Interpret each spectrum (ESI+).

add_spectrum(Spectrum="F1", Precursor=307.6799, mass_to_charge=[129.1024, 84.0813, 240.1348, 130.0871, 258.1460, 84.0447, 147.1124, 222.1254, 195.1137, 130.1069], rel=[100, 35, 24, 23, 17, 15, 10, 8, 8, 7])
By mass alone: 84.0813 C5H10N+, 84.0447 C4H6NO+. Retention time: 0.4 min.

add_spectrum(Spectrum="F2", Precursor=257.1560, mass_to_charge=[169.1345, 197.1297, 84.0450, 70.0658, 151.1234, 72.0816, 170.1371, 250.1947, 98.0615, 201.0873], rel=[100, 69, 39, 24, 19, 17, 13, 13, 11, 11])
No annotation. Retention time: 1.9 min.

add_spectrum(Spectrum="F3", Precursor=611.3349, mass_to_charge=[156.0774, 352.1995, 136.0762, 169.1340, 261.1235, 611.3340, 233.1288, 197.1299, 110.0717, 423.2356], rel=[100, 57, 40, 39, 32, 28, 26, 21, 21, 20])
By mass alone: 169.1340 C9H17N2O+, 156.0774 C6H10N3O2+, 136.0762 C8H10NO+, 110.0717 C5H8N3+. Retention time: 3.2 min.

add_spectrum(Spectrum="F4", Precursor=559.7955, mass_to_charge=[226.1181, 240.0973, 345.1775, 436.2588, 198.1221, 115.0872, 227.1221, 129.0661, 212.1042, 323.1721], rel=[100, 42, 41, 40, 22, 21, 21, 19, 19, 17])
By mass alone: 129.0661 C5H9N2O2+, 115.0872 C5H11N2O+. Retention time: 3.2 min.

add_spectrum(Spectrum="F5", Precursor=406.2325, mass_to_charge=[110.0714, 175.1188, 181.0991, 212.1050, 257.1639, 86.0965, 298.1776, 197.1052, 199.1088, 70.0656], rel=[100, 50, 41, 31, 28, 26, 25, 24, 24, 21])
By mass alone: 110.0714 C5H8N3+, 86.0965 C5H12N+, 70.0656 C4H8N+. Retention time: 2.7 min.

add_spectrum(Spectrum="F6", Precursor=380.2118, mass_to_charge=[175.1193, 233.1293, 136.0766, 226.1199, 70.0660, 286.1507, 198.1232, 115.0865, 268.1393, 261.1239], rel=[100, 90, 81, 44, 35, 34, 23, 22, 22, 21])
By mass alone: 136.0766 C8H10NO+, 115.0865 C5H11N2O+, 70.0660 C4H8N+. Retention time: 2.2 min.

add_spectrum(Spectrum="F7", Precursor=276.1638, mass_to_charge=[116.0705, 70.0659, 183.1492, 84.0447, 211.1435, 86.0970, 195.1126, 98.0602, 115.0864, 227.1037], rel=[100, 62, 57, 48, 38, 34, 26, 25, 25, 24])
By mass alone: 116.0705 C5H10NO2+, 98.0602 C5H8NO+, 86.0970 C5H12N+, 84.0447 C4H6NO+, 70.0659 C4H8N+. Retention time: 2.5 min.

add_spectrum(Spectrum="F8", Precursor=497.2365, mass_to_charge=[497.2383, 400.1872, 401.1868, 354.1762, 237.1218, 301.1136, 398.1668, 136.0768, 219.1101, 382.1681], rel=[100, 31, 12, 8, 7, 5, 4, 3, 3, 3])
C24H34N4NaO6+; most likely C24H34N4O6 as [M+Na]+. No structure assigned. Likely class: Polypeptides. This ion alone may not settle the call. Estimated probability 0.85. Retention time: 2.8 min.
Annotated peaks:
  497.2383: C24H34N4NaO6+ (precursor)
  301.1136: C9H18N4NaO6+
  237.1218: C10H18N2NaO3+
  219.1101: C7H15N4O4+
  136.0768: C8H10NO+

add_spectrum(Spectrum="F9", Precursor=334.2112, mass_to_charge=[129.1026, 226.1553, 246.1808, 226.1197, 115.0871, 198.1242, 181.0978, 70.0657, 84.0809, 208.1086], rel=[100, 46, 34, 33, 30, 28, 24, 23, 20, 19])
By mass alone: 129.1026 C6H13N2O+, 115.0871 C5H11N2O+, 84.0809 C5H10N+, 70.0657 C4H8N+. Retention time: 2.5 min.

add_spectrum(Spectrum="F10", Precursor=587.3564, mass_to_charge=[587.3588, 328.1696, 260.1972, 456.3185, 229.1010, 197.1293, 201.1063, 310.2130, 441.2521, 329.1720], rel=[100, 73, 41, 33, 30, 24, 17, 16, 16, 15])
Unknown. Retention time: 2.7 min.

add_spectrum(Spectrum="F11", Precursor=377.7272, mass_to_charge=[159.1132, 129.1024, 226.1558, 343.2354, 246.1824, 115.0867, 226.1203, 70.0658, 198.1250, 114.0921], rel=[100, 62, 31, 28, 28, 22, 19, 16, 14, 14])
By mass alone: 159.1132 C7H15N2O2+, 129.1024 C6H13N2O+, 115.0867 C5H11N2O+, 114.0921 C6H12NO+, 70.0658 C4H8N+. Retention time: 2.7 min.

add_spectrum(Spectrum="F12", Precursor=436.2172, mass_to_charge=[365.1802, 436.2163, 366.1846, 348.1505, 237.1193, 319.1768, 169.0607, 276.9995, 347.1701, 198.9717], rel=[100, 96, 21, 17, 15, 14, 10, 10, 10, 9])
C18H31N5NaO6+; most likely C18H31N5O6 as [M+Na]+. No structure assigned. This ion alone may not settle the call. Estimated probability 0.86. Retention time: 0.5 min.
Annotated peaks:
  436.2163: C18H31N5NaO6+ (precursor)
  365.1802: C15H26N4NaO5+ loss of C3H5NO
  347.1701: C15H24N4NaO4+ loss of C3H7NO2
  319.1768: C16H23N4O3+
  237.1193: C7H17N4O5+
  169.0607: C7H9N2O3+

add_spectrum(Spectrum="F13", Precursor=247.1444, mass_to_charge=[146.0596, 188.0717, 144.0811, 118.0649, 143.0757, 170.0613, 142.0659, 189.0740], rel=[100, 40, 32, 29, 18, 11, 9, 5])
The ion is C14H19N2O2+. Retention time: 1.4 min.

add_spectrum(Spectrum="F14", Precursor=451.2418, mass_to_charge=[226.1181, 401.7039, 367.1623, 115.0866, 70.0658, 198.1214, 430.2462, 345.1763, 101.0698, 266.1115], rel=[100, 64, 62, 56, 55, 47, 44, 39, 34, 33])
By mass alone: 115.0866 C5H11N2O+, 70.0658 C4H8N+. Retention time: 2.9 min.

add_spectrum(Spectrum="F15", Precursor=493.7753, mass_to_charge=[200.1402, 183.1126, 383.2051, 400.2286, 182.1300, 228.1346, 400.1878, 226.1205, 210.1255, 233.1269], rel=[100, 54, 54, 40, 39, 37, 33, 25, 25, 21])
No confident match or formula. Retention time: 2.8 min.

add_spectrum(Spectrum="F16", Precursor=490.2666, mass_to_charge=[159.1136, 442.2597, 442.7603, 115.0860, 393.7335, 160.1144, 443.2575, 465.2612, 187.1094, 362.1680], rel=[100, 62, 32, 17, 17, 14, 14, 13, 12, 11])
By mass alone: 159.1136 C7H15N2O2+. Retention time: 3.4 min.

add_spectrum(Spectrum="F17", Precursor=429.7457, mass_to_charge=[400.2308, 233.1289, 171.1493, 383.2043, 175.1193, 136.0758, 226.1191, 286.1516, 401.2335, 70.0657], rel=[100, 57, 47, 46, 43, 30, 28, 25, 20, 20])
By mass alone: 70.0657 C4H8N+. Retention time: 2.6 min.

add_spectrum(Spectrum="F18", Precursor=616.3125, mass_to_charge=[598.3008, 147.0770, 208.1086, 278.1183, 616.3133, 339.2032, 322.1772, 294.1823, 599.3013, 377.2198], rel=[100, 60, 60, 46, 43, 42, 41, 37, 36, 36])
Mass differences fit H2O to 598.3008. By mass alone: 147.0770 C5H11N2O3+. Candidate ion formulas, none certain: C32H43N5NaO6+ 0.14; C27H47N5O9P+ 0.09. Retention time: 2.6 min.

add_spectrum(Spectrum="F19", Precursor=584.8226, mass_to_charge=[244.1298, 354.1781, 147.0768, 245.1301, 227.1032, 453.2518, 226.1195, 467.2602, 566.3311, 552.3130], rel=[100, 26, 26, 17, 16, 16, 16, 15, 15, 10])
By mass alone: 147.0768 C5H11N2O3+. Retention time: 3.3 min.

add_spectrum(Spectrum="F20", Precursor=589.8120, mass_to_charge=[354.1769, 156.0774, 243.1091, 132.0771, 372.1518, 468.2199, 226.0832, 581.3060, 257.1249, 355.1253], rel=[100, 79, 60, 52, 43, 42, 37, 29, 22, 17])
By mass alone: 156.0774 C6H10N3O2+. Retention time: 3.2 min.

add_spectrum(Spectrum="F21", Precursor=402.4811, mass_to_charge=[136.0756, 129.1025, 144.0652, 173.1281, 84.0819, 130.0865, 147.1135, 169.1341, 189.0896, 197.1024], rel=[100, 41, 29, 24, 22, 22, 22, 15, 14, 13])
By mass alone: 169.1341 C9H17N2O+, 147.1135 C6H15N2O2+, 130.0865 C6H12NO2+, 129.1025 C6H13N2O+. Retention time: 3.1 min.

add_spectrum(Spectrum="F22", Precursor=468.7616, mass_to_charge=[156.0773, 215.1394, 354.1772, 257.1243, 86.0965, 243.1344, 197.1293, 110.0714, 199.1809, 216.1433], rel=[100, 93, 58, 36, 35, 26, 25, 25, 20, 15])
By mass alone: 156.0773 C6H10N3O2+, 110.0714 C5H8N3+, 86.0965 C5H12N+. Retention time: 3.2 min.

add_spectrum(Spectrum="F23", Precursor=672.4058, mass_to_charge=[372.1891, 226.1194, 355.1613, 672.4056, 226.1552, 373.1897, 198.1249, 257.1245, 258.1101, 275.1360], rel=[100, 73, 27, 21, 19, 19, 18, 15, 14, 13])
No annotation. Retention time: 3.4 min.

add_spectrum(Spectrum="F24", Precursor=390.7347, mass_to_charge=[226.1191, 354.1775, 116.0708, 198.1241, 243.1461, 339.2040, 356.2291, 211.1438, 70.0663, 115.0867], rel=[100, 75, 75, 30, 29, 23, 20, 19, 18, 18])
By mass alone: 116.0708 C5H10NO2+, 115.0867 C5H11N2O+. Retention time: 3.1 min.

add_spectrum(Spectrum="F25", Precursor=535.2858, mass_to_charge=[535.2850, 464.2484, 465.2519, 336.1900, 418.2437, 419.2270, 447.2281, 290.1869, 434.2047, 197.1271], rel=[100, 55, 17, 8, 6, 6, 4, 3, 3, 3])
C23H40N6NaO7+; most likely C23H40N6O7 as [M+Na]+. No structure assigned. Likely class: Polypeptides. This ion alone may not settle the call. Estimated probability 0.89. Retention time: 2.0 min.
Annotated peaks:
  535.2850: C23H40N6NaO7+ (precursor)
  464.2484: C20H35N5NaO6+ loss of C3H5NO
  434.2047: C20H28N5O6+
  418.2437: C19H33N5NaO4+
  290.1869: C16H24N3O2+
  197.1271: C8H18N2NaO2+

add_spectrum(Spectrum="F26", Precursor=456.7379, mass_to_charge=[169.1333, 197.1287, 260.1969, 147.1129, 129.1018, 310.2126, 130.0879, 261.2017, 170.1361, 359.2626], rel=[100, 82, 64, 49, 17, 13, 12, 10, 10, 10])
By mass alone: 147.1129 C6H15N2O2+. Retention time: 2.7 min.

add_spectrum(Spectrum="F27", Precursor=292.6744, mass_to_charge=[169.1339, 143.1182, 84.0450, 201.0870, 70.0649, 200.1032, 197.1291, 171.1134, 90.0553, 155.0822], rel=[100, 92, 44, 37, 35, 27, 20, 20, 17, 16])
By mass alone: 90.0553 C3H8NO2+, 84.0450 C4H6NO+, 70.0649 C4H8N+. Retention time: 2.5 min.

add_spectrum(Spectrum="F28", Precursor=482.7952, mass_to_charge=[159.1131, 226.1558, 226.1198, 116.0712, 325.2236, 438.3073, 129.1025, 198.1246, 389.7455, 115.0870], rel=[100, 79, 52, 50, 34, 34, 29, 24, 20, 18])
By mass alone: 159.1131 C7H15N2O2+, 129.1025 C6H13N2O+, 116.0712 C5H10NO2+, 115.0870 C5H11N2O+. Retention time: 3.1 min.

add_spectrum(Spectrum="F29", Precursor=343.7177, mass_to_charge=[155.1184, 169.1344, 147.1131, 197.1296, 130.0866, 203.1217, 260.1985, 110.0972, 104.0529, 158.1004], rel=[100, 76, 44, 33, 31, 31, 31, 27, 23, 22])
By mass alone: 130.0866 C6H12NO2+, 110.0972 C7H12N+. Retention time: 3.0 min.

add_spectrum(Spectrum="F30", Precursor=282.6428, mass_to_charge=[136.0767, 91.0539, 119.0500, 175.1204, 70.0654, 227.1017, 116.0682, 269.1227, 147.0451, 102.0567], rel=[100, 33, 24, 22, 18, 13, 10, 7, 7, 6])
By mass alone: 70.0654 C4H8N+. Retention time: 0.4 min.

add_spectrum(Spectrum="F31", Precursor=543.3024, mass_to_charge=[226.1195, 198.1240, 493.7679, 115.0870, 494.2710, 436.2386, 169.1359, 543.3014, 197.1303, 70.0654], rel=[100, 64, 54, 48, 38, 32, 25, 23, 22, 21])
By mass alone: 115.0870 C5H11N2O+, 70.0654 C4H8N+. Retention time: 3.4 min.

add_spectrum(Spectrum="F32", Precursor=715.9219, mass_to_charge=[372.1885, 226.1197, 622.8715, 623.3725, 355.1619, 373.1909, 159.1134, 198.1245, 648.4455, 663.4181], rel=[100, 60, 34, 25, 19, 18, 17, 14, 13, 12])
By mass alone: 159.1134 C7H15N2O2+. Retention time: 3.4 min.

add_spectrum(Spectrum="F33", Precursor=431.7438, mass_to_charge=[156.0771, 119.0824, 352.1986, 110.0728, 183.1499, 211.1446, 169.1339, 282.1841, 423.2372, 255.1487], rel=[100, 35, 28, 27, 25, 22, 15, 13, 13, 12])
By mass alone: 169.1339 C9H17N2O+, 156.0771 C6H10N3O2+, 119.0824 C4H11N2O2+. Retention time: 2.7 min.

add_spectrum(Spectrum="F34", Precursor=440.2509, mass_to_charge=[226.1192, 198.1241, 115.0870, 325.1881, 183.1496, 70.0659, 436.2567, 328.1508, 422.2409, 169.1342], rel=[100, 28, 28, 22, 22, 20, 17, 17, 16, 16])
Mass differences fit H2O to 422.2409. By mass alone: 169.1342 C9H17N2O+, 115.0870 C5H11N2O+, 70.0659 C4H8N+. Retention time: 2.9 min.

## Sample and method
Species: Homo sapiens
Instrument: maXis
Preparation in this study: Milk extracted with ethanol; C18 reversed-phase UPLC on a Bruker maXis Impact, positive mode LC-MS/MS.
Study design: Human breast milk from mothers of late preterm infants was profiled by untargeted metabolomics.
Material: breast milk
Method: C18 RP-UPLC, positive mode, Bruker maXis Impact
Clinical group: healthy
Extract: ethanol
Tags: SEED, untargeted metabolomics, human breast milk
MassIVE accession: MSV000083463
